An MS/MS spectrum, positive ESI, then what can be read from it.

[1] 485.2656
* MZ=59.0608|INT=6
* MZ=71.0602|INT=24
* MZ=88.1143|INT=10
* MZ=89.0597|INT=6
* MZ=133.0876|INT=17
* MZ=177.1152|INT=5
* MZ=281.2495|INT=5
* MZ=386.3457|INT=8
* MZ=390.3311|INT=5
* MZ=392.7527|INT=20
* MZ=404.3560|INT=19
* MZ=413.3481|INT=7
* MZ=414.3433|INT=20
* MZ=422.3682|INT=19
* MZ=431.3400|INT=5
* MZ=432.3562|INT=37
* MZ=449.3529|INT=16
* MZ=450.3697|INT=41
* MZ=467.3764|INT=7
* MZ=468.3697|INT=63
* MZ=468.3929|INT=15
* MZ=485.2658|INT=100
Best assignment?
Low-mass fragments fit 89.0597 C4H9O2+, 71.0602 C3H7N2+, 59.0608 C2H7N2+. tR 70 s.

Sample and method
Source given for the study: Homo sapiens
Sample: neuropathy: no neuropathy; method: reversed-phase LC-MS QTOF positive mode; clinical group: Pre-diabetic
Data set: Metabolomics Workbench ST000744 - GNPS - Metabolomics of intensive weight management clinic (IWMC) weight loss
